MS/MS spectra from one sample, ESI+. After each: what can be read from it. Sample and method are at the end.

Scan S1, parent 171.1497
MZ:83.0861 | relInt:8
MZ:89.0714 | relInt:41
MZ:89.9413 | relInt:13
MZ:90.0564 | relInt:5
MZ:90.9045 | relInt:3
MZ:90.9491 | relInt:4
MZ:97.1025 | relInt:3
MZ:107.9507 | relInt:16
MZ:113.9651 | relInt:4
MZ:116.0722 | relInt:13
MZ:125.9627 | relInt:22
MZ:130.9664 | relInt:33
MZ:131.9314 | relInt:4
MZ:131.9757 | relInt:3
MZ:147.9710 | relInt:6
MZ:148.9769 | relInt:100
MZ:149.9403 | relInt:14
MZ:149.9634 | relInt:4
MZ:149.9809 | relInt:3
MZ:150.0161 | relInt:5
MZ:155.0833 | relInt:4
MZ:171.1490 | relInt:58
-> Tentative composition C9H19N2O+. This scan alone may not settle the call. Some main peaks are unassigned, so the spectrum may be mixed. RT 9 s.

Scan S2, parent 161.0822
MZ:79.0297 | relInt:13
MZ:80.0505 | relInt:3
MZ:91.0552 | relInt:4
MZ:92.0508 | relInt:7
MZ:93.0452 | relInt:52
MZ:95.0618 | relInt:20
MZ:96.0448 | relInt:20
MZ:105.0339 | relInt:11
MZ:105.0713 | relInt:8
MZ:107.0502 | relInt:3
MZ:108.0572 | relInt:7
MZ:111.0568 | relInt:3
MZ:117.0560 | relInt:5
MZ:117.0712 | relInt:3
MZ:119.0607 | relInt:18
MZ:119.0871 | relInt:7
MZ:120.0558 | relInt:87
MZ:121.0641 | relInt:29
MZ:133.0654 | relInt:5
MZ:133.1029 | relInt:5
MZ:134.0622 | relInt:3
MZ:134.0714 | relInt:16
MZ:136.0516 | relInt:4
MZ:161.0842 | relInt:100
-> Ranked ion formulas (unconfirmed): C8H9N4+, score 0.83. Under C8H9N4+: assigned ions: 134.0714 C7H8N3+, 120.0558 C6H6N3+, 119.0607 C7H7N2+, 108.0572 C5H6N3+, 95.0618 C5H7N2+, 93.0452 C5H5N2+, 92.0508 C6H6N+, 79.0297 C4H3N2+. Mass differences fit HCN to 134.0714. RT 10 s.

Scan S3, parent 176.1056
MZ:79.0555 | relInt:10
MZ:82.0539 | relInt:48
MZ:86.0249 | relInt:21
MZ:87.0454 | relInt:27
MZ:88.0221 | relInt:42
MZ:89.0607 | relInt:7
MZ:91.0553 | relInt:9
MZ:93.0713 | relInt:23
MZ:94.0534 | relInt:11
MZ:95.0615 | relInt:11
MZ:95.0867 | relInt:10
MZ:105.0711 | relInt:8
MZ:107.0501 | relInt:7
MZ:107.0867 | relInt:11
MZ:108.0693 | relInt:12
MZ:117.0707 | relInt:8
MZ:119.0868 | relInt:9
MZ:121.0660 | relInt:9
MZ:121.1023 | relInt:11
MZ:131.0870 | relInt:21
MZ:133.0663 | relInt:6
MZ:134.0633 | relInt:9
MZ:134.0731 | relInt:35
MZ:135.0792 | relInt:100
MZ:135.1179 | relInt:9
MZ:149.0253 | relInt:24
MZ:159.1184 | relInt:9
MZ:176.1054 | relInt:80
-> Tentative composition C9H15NNaO+. This ion alone may not settle the call. RT 11 s.

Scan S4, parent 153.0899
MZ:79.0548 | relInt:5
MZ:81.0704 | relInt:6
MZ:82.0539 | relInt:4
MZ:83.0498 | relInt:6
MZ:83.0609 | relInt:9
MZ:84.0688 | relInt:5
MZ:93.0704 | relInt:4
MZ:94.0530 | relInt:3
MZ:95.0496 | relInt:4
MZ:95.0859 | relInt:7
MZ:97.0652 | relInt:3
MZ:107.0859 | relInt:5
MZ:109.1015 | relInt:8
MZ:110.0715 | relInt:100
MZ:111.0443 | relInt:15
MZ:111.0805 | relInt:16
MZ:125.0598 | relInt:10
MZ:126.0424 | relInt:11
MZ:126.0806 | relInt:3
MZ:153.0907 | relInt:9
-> C9H13O2+; most likely C9H12O2 as [M+H]+. No structure assigned. RT 12 s.

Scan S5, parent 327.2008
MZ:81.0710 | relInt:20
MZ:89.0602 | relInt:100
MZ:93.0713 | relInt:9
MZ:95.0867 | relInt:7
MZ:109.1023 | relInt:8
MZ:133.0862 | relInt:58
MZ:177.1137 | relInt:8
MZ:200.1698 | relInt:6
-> Likely heptaethylene glycol, OCCOCCOCCOCCOCCOCCOCCO (C14H30O8, [M+H]+). RT 13 s.
Possible structures for C14H30O8 [M+H]+ (probability): heptaethylene glycol, OCCOCCOCCOCCOCCOCCOCCO: 84%; none of these: 16%
Peaks: 81.0710 C6H9+; 89.0602 C4H9O2+ from *CCOCCO; 93.0713 C7H9+; 95.0867 C7H11+; 109.1023 C8H13+; 133.0862 C6H13O3+ from *CCOCCOCCO; 177.1137 C8H17O4+ from *CCOCCOCCOCCO

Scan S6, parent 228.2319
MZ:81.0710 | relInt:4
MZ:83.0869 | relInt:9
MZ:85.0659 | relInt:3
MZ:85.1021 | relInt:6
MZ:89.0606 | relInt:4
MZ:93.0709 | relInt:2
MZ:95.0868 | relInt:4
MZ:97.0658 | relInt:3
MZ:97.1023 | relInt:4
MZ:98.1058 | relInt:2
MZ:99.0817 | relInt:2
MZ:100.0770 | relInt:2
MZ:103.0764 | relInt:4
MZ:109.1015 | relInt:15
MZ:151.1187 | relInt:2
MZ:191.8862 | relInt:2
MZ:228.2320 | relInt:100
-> Tentative composition C14H30NO+. RT 13 s.
Possible structures for C14H29NO [M+H]+ (probability): NN-Dimethyllauramide, CCCCCCCCCCCC(=O)N(C)C: 7%; Tetradecanamide, CCCCCCCCCCCCCC(N)=O: 4%; none of these: 89%
Peaks: 81.0710 C6H9+ (C8H21NO lost); 83.0869 C6H11+ (C8H19NO lost); 85.0659 C5H9O+ (C9H21N lost); 85.1021 C6H13+ (C8H17NO lost); 93.0709 C7H9+ (C7H21NO lost); 95.0868 C7H11+ (C7H19NO lost); 97.0658 C6H9O+ (C8H21N lost); 97.1023 C7H13+ (C7H17NO lost); 99.0817 C6H11O+ (C8H19N lost); 100.0770 C5H10NO+ (C9H20 lost); 109.1015 C8H13+ (C6H17NO lost); 228.2320 C14H30NO+ (precursor)

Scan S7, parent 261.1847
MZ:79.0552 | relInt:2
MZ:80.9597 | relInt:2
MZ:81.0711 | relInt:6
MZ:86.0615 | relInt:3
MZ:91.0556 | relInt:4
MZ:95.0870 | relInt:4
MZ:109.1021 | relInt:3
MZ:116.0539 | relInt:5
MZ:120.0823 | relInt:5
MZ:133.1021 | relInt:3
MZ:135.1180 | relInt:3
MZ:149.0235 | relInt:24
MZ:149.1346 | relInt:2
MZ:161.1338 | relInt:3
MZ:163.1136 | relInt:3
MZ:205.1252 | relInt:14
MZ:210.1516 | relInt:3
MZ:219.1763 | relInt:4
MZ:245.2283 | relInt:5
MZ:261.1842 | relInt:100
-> Mass differences fit C2H2O to 219.1763. Fragments with one fitting formula: 161.1338 C12H17+, 135.1180 C10H15+, 133.1021 C10H13+, 109.1021 C8H13+, 95.0870 C7H11+, 91.0556 C7H7+, 81.0711 C6H9+, 79.0552 C6H7+. RT 16 s.

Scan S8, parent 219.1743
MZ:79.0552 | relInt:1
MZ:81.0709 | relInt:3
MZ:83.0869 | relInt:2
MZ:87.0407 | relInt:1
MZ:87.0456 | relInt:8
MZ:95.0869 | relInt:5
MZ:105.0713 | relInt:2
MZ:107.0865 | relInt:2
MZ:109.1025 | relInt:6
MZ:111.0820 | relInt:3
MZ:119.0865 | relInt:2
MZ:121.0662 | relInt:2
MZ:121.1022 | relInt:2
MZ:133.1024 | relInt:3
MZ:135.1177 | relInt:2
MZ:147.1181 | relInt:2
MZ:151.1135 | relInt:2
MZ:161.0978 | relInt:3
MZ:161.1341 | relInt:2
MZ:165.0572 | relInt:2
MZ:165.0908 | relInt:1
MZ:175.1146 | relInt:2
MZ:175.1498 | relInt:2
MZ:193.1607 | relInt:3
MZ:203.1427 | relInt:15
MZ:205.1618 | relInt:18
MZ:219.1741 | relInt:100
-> Composition C15H23O+; not identified further. RT 17 s.
Peaks: 79.0552 C6H7+ (C9H16O lost); 81.0709 C6H9+ (C9H14O lost); 83.0869 C6H11+ (C9H12O lost); 95.0869 C7H11+ (C8H12O lost); 105.0713 C8H9+ (C7H14O lost); 107.0865 C8H11+ (C7H12O lost); 109.1025 C8H13+ (C7H10O lost); 111.0820 C7H11O+ (C8H12 lost); 119.0865 C9H11+ (C6H12O lost); 121.0662 C8H9O+ (C7H14 lost); 121.1022 C9H13+ (C6H10O lost); 133.1024 C10H13+ (C5H10O lost); 135.1177 C10H15+ (C5H8O lost); 147.1181 C11H15+ (C4H8O lost); 161.0978 C11H13O+ (C4H10 lost); 161.1341 C12H17+ (C3H6O lost); 175.1498 C13H19+ (C2H4O lost); 193.1607 C13H21O+ (C2H2 lost); 203.1427 C14H19O+ (CH4 lost); 219.1741 C15H23O+ (precursor)

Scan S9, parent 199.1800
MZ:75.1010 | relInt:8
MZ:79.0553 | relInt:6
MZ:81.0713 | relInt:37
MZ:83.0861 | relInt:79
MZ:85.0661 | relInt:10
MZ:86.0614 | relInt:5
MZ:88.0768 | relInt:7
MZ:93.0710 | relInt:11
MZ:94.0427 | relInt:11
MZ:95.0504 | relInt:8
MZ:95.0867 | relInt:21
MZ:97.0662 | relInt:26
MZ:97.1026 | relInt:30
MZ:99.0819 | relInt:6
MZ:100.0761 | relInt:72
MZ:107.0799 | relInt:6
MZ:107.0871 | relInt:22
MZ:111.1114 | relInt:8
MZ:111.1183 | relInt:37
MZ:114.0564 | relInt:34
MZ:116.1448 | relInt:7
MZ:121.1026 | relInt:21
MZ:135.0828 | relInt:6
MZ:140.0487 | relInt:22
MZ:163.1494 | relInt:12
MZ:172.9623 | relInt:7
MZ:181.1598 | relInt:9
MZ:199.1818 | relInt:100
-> Tentative composition C11H23N2O+. The call may need more than this one scan. RT 18 s.
Possible structures for C11H22N2O [M+H]+ (probability): Cycluron, CN(C)C(=O)NC1CCCCCCC1: 13%; none of these: 87%
Peaks: 79.0553 C6H7+ (C5H16N2O lost); 81.0713 C6H9+ (C5H14N2O lost); 83.0861 C6H11+ (C5H12N2O lost); 85.0661 C5H9O+ (C6H14N2 lost); 86.0614 C4H8NO+ (C7H15N lost); 88.0768 C4H10NO+ (C7H13N lost); 93.0710 C7H9+ (C4H14N2O lost); 95.0504 C6H7O+ (C5H16N2 lost); 95.0867 C7H11+ (C4H12N2O lost); 97.0662 C6H9O+ (C5H14N2 lost); 97.1026 C7H13+ (C4H10N2O lost); 99.0819 C6H11O+ (C5H12N2 lost); 100.0761 C5H10NO+ (C6H13N lost); 107.0871 C8H11+ (C3H12N2O lost); 111.1183 C8H15+ (C3H8N2O lost); 116.1448 C7H18N+ (C4H5NO lost); 121.1026 C9H13+ (C2H10N2O lost); 199.1818 C11H23N2O+ (precursor)

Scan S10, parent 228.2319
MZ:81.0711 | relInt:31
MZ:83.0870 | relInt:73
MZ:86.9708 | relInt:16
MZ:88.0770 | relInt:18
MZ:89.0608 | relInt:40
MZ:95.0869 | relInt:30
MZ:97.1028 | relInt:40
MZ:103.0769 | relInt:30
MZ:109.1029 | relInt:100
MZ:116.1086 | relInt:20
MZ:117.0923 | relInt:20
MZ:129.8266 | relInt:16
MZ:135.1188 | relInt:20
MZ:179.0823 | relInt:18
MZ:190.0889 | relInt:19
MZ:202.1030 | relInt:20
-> Fragments with one fitting formula: 116.1086 C6H14NO+, 97.1028 C7H13+, 88.0770 C4H10NO+, 83.0870 C6H11+. RT 19 s.

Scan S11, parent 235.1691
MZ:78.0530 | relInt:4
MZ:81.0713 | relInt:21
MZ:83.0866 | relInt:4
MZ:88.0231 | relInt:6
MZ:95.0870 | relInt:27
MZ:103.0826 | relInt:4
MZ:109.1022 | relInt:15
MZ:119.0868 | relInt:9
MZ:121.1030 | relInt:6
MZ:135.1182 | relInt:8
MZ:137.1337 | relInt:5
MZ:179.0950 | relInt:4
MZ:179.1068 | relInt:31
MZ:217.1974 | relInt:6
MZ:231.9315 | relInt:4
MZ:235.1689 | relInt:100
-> Tentatively 3,5-Ditert-butyl-4-hydroxybenzaldehyde, CC(C)(C)c1cc(C=O)cc(C(C)(C)C)c1O (C15H22O2, [M+H]+). RT 22 s.
Possible structures for C15H22O2 [M+H]+ (probability): 3,5-Ditert-butyl-4-hydroxybenzaldehyde, CC(C)(C)c1cc(C=O)cc(C(C)(C)C)c1O: 65%; 3,5-Di-tert-butylsalicylaldehyde, CC(C)(C)c1cc(C=O)c(O)c(C(C)(C)C)c1: 7%; none of these: 28%
Peaks: 81.0713 C6H9+ (C9H14O2 lost); 83.0866 C6H11+ (C9H12O2 lost); 95.0870 C7H11+ (C8H12O2 lost); 109.1022 C8H13+ (C7H10O2 lost); 119.0868 C9H11+ (C6H12O2 lost); 135.1182 C10H15+ (C5H8O2 lost); 137.1337 C10H17+ (C5H6O2 lost); 179.1068 C11H15O2+ (C4H8 lost); 235.1689 C15H23O2+ (precursor)

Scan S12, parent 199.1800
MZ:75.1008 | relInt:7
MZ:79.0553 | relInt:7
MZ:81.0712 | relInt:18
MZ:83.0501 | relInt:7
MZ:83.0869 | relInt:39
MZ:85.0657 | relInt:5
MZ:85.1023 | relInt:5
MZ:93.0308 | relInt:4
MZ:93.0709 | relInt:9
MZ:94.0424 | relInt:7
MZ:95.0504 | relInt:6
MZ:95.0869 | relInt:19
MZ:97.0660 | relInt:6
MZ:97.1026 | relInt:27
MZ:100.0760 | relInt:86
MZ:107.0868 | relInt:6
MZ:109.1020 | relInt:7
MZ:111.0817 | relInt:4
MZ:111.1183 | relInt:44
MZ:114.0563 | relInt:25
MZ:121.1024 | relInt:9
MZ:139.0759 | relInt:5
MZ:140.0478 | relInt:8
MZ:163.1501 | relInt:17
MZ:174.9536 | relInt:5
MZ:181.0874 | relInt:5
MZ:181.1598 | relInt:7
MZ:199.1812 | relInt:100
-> Tentative composition C11H23N2O+. The call may need more than this one scan. RT 24 s.
Possible structures for C11H22N2O [M+H]+ (probability): Cycluron, CN(C)C(=O)NC1CCCCCCC1: 13%; none of these: 87%
Peaks: 79.0553 C6H7+ (C5H16N2O lost); 81.0712 C6H9+ (C5H14N2O lost); 83.0501 C5H7O+ (C6H16N2 lost); 83.0869 C6H11+ (C5H12N2O lost); 85.0657 C5H9O+ (C6H14N2 lost); 85.1023 C6H13+ (C5H10N2O lost); 93.0709 C7H9+ (C4H14N2O lost); 95.0504 C6H7O+ (C5H16N2 lost); 95.0869 C7H11+ (C4H12N2O lost); 97.0660 C6H9O+ (C5H14N2 lost); 97.1026 C7H13+ (C4H10N2O lost); 100.0760 C5H10NO+ (C6H13N lost); 107.0868 C8H11+ (C3H12N2O lost); 109.1020 C8H13+ (C3H10N2O lost); 111.0817 C7H11O+ (C4H12N2 lost); 111.1183 C8H15+ (C3H8N2O lost); 121.1024 C9H13+ (C2H10N2O lost); 199.1812 C11H23N2O+ (precursor)

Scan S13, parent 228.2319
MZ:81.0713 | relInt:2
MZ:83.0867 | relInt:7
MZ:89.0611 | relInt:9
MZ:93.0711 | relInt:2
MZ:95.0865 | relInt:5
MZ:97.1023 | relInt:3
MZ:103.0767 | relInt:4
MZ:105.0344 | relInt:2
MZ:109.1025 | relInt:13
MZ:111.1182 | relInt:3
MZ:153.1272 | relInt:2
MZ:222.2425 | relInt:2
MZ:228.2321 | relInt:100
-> Tentative composition C14H30NO+. RT 24 s.
Peaks: 81.0713 C6H9+ (C8H21NO lost); 83.0867 C6H11+ (C8H19NO lost); 93.0711 C7H9+ (C7H21NO lost); 95.0865 C7H11+ (C7H19NO lost); 97.1023 C7H13+ (C7H17NO lost); 109.1025 C8H13+ (C6H17NO lost); 111.1182 C8H15+ (C6H15NO lost); 228.2321 C14H30NO+ (precursor)

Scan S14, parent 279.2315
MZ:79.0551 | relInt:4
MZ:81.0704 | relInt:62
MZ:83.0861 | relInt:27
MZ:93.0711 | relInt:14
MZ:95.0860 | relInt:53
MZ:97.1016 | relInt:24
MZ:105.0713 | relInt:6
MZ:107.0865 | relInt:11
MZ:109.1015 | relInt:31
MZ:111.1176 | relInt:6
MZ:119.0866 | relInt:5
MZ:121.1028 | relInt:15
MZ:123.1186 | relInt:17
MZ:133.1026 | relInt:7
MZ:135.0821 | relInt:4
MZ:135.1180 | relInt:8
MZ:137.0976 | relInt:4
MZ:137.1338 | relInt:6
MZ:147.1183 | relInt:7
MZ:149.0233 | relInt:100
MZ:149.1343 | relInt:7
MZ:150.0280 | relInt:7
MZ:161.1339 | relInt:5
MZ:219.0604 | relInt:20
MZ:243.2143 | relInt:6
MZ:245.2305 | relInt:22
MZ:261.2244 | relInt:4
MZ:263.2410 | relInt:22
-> Composition C18H31O2+; not identified further. Class: Fatty Acyls. RT 25 s.
Peaks: 79.0551 C6H7+; 81.0704 C6H9+ (C12H22O2 lost); 83.0861 C6H11+ (C12H20O2 lost); 93.0711 C7H9+ (C11H22O2 lost); 95.0860 C7H11+ (C11H20O2 lost); 97.1016 C7H13+ (C11H18O2 lost); 105.0713 C8H9+ (C10H22O2 lost); 107.0865 C8H11+ (C10H20O2 lost); 109.1015 C8H13+ (C10H18O2 lost); 111.1176 C8H15+ (C10H16O2 lost); 119.0866 C9H11+ (C9H20O2 lost); 121.1028 C9H13+ (C9H18O2 lost); 133.1026 C10H13+ (C8H18O2 lost); 135.0821 C9H11O+ (C9H20O lost); 135.1180 C10H15+ (C8H16O2 lost); 137.0976 C9H13O+ (C9H18O lost); 137.1338 C10H17+ (C8H14O2 lost); 147.1183 C11H15+ (C7H16O2 lost); 161.1339 C12H17+ (C6H14O2 lost)

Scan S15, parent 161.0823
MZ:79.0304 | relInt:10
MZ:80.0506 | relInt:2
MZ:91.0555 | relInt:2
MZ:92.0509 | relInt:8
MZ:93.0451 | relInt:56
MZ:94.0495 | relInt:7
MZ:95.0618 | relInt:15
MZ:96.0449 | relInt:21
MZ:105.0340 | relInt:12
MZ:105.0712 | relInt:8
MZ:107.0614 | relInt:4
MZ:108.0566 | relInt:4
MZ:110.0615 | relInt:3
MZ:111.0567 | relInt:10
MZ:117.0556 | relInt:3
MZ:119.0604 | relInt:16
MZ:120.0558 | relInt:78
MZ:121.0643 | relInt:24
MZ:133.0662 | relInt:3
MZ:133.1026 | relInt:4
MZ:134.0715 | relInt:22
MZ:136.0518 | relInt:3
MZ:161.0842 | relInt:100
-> Ranked ion formulas (unconfirmed): C8H9N4+, score 0.86. Under C8H9N4+: fragment formulas: 134.0715 C7H8N3+, 120.0558 C6H6N3+, 119.0604 C7H7N2+, 108.0566 C5H6N3+, 107.0614 C6H7N2+, 95.0618 C5H7N2+, 93.0451 C5H5N2+, 92.0509 C6H6N+, 79.0304 C4H3N2+. Mass differences fit HCN to 134.0715. RT 26 s.

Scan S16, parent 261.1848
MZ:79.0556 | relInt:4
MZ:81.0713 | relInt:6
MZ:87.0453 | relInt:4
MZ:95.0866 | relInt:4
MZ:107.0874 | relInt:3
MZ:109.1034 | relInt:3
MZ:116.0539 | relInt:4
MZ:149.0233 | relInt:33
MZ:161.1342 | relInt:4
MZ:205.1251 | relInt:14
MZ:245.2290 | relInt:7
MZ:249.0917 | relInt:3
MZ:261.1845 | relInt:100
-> Fragments with one fitting formula: 161.1342 C12H17+, 95.0866 C7H11+, 87.0453 C4H7O2+, 81.0713 C6H9+, 79.0556 C6H7+. RT 27 s.

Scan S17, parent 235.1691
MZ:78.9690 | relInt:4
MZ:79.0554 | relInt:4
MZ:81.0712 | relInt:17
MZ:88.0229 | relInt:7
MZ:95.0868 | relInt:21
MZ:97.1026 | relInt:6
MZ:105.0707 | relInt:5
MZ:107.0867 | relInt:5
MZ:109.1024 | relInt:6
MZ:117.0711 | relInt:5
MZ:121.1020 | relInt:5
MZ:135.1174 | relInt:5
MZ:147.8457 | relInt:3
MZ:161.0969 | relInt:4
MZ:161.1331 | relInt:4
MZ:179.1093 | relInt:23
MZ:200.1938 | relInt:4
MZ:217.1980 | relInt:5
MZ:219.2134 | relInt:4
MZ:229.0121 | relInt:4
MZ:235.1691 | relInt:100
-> Composition C15H23O2+; not identified further. This scan alone may not settle the call. RT 27 s.
Peaks: 79.0554 C6H7+ (C9H16O2 lost); 81.0712 C6H9+ (C9H14O2 lost); 95.0868 C7H11+ (C8H12O2 lost); 97.1026 C7H13+ (C8H10O2 lost); 105.0707 C8H9+ (C7H14O2 lost); 107.0867 C8H11+ (C7H12O2 lost); 109.1024 C8H13+ (C7H10O2 lost); 117.0711 C9H9+ (C6H14O2 lost); 121.1020 C9H13+ (C6H10O2 lost); 135.1174 C10H15+ (C5H8O2 lost); 161.0969 C11H13O+ (C4H10O lost); 161.1331 C12H17+ (C3H6O2 lost); 235.1691 C15H23O2+ (precursor)

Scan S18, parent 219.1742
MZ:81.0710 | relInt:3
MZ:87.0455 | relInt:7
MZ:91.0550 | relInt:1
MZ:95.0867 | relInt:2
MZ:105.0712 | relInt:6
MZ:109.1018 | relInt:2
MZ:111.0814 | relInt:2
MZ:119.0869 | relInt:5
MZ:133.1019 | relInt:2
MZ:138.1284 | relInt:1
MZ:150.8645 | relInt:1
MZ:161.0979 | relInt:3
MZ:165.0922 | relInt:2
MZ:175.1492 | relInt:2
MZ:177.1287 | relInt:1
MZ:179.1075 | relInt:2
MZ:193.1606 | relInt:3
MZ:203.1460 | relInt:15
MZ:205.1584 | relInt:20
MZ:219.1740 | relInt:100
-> Tentative composition C15H23O+. RT 28 s.
Possible structures for C15H24O2 [M+H-H2O]+ (probability): 3,5-Di-tert-butyl-4-hydroxybenzyl alcohol, CC(C)(C)c1cc(CO)cc(C(C)(C)C)c1O: 50%; 2,6-di-tert-butyl-4-methoxyphenol, COc1cc(C(C)(C)C)c(O)c(C(C)(C)C)c1: 7%; 2,5-Di-tert-butyl-4-methoxyphenol, COc1cc(C(C)(C)C)c(O)cc1C(C)(C)C: 3%; none of these: 40%
Peaks: 81.0710 C6H9+ (C9H14O lost); 91.0550 C7H7+ (C8H16O lost); 95.0867 C7H11+ (C8H12O lost); 105.0712 C8H9+ (C7H14O lost); 109.1018 C8H13+ (C7H10O lost); 111.0814 C7H11O+ (C8H12 lost); 119.0869 C9H11+ (C6H12O lost); 133.1019 C10H13+ (C5H10O lost); 175.1492 C13H19+ (C2H4O lost); 177.1287 C12H17O+ (C3H6 lost); 193.1606 C13H21O+ (C2H2 lost); 205.1584 C14H21O+ (CH2 lost); 219.1740 C15H23O+ (precursor)

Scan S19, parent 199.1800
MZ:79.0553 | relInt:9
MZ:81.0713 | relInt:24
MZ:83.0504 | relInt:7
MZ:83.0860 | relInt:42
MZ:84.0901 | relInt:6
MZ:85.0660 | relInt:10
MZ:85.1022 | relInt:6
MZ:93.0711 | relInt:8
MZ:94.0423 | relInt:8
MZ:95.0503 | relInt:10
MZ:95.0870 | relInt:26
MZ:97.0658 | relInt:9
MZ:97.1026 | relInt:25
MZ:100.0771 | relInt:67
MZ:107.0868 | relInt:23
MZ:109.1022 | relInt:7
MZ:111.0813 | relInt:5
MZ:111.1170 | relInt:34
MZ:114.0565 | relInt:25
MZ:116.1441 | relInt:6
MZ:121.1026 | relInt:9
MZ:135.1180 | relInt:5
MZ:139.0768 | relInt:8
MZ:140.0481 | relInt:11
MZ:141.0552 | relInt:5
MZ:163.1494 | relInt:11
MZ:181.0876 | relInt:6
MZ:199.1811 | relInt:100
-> Tentative composition C11H23N2O+. The call may need more than this one scan. RT 29 s.
Possible structures for C11H22N2O [M+H]+ (probability): Cycluron, CN(C)C(=O)NC1CCCCCCC1: 13%; none of these: 87%
Peaks: 79.0553 C6H7+ (C5H16N2O lost); 81.0713 C6H9+ (C5H14N2O lost); 83.0504 C5H7O+ (C6H16N2 lost); 83.0860 C6H11+ (C5H12N2O lost); 85.0660 C5H9O+ (C6H14N2 lost); 85.1022 C6H13+ (C5H10N2O lost); 93.0711 C7H9+ (C4H14N2O lost); 95.0503 C6H7O+ (C5H16N2 lost); 95.0870 C7H11+ (C4H12N2O lost); 97.0658 C6H9O+ (C5H14N2 lost); 97.1026 C7H13+ (C4H10N2O lost); 100.0771 C5H10NO+ (C6H13N lost); 107.0868 C8H11+ (C3H12N2O lost); 109.1022 C8H13+ (C3H10N2O lost); 111.0813 C7H11O+ (C4H12N2 lost); 111.1170 C8H15+ (C3H8N2O lost); 116.1441 C7H18N+ (C4H5NO lost); 121.1026 C9H13+ (C2H10N2O lost); 135.1180 C10H15+ (CH8N2O lost); 199.1811 C11H23N2O+ (precursor)

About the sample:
Instrument: Q Exactive
Run type: blank
Study: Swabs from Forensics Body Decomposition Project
Keywords: Corpse, Swab, Decomposition
Repository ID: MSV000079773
